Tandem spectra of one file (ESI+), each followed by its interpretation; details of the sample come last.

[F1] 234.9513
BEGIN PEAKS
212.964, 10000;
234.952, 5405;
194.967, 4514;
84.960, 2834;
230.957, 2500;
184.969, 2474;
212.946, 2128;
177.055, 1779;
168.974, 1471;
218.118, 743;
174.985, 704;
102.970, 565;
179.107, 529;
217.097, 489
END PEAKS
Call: Reads as inorganic or metal-containing ion. (p = 0.80). RT = 2.1 min

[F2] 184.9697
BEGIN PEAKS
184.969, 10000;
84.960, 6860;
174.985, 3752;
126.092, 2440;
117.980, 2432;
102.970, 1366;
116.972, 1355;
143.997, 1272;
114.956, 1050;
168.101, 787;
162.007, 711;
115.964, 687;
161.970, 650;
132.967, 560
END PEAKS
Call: Reads as inorganic or metal-containing ion. (p = 0.80). RT = 2.2 min

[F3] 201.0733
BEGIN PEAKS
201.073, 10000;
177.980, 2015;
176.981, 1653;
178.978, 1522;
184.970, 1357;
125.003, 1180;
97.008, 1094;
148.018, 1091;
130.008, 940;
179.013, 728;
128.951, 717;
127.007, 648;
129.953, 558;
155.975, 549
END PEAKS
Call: Ion formula probably C7H14NaO5+. The call may need more than this one scan. RT = 2.0 min

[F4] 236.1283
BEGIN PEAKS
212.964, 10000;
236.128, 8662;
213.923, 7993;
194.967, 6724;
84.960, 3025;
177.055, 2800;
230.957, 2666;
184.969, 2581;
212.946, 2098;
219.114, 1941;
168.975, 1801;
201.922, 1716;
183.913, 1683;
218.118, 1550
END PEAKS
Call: Mass differences fit H2O to 218.118, C3H9N to 177.055. RT = 2.3 min

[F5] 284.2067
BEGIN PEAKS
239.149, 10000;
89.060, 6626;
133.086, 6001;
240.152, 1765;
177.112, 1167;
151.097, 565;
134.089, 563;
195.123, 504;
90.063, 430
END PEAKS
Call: Tentatively 3,6,9,12,15-Pentaoxaheptadecan-1-ol, CCOCCOCCOCCOCCOCCO (C12H26O6, [M+NH4]+). Likely class: Organooxygen compounds. (p = 0.55). RT = 2.4 min.
Possible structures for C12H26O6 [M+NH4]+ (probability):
3,6,9,12,15-Pentaoxaheptadecan-1-ol, CCOCCOCCOCCOCCOCCO, p=0.55
something else, p=0.45
Peak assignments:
239.149 C10H23O6+ (loss of C2H7N)
195.123 C8H19O5+ (loss of C4H11NO)
151.097 C6H15O4+ (loss of C6H15NO2)
133.086 C6H13O3+ (loss of C6H17NO3)
89.060 C4H9O2+ (loss of C8H21NO4)

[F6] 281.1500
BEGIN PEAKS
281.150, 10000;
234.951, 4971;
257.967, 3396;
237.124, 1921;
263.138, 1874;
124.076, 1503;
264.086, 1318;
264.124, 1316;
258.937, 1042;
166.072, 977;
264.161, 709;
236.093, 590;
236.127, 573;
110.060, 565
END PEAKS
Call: Ion formula probably C14H21N2O4+. This scan alone may not settle the call. RT = 2.4 min

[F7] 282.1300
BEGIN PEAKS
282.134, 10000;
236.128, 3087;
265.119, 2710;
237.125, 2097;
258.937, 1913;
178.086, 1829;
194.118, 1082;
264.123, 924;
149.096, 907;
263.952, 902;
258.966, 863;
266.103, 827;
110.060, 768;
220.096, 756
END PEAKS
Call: Small ions: 110.060 C6H8NO+. RT = 2.0 min

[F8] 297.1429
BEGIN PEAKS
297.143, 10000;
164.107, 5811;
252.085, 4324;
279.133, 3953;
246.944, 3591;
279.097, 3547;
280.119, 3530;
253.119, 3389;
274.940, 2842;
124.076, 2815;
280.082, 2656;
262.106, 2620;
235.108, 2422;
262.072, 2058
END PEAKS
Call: Formula candidates: C14H21N2O5+ 0.82. If right, neutral C14H20N2O5, [M+H]+. Under C14H21N2O5+: peaks explained: 280.119 C14H18NO5+, 279.133 C14H19N2O4+, 262.106 C14H16NO4+, 253.119 C12H17N2O4+, 252.085 C12H14NO5+, 235.108 C12H15N2O3+, 164.107 C10H14NO+, 124.076 C7H10NO+. Mass differences fit H2O to 279.133, H2O + NH3 to 262.106, C2H7N to 252.085. RT = 2.2 min

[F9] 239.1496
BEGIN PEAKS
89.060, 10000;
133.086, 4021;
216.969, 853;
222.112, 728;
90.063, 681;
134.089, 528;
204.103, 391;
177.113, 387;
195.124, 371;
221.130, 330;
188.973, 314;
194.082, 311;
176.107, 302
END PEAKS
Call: [M+H]+ of C10H22O6, probably pentaethylene glycol, OCCOCCOCCOCCOCCO. Likely class: Organooxygen compounds. This scan alone may not settle the call. (p = 0.72). RT = 2.3 min.
Possible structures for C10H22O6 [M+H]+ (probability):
pentaethylene glycol, OCCOCCOCCOCCOCCO, p=0.72
something else, p=0.28
Peak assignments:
133.086 C6H13O3+ from *CCOCCOCCO
89.060 C4H9O2+ from *CCOCCO

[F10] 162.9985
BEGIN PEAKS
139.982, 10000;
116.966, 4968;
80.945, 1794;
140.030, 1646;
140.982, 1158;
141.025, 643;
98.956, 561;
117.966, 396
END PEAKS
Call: Reads as inorganic or metal-containing ion. (p = 0.80). RT = 2.2 min

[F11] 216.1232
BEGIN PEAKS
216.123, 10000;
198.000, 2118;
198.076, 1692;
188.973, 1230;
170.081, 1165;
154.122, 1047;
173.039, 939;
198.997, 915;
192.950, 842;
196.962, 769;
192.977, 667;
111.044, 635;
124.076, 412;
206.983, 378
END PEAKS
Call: Composition C10H18NO4+; not identified further. This scan alone may not settle the call. RT = 2.2 min

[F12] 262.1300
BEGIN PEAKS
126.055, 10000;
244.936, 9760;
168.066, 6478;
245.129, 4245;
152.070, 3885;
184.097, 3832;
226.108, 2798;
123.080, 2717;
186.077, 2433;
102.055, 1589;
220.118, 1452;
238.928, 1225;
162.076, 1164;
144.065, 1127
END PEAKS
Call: Small ions: 144.065 C6H10NO3+, 126.055 C6H8NO2+, 123.080 C8H11O+, 102.055 C4H8NO2+. RT = 2.1 min

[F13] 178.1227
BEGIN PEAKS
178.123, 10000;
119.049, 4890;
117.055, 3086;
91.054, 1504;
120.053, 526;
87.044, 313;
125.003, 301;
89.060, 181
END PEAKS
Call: Ion formula probably C11H16NO+. (p = 0.85). RT = 2.1 min.
Peak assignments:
178.123 C11H16NO+ precursor
119.049 C8H7O+ (loss of C3H9N)
91.054 C7H7+ (loss of C4H9NO)

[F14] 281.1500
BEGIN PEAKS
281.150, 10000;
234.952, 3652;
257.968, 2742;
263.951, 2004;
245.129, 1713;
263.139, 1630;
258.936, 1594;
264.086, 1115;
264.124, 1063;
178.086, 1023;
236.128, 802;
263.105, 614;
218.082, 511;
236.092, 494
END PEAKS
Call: Ion formula probably C14H21N2O4+. This scan alone may not settle the call. RT = 2.0 min

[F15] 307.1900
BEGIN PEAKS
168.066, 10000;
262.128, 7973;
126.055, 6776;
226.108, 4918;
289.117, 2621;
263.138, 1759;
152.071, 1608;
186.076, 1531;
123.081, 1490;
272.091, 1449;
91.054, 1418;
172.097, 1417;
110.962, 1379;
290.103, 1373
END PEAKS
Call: Ion formula probably C18H27O4+. The call may need more than this one scan. RT = 2.0 min

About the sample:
Source given for the study: environmental samples
Acquired on: Q Exactive
Preparation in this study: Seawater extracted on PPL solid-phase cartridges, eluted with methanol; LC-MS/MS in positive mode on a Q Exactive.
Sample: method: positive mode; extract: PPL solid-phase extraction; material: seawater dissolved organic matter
Dataset: Marine DOM Hawaii K-Bay Survey
MassIVE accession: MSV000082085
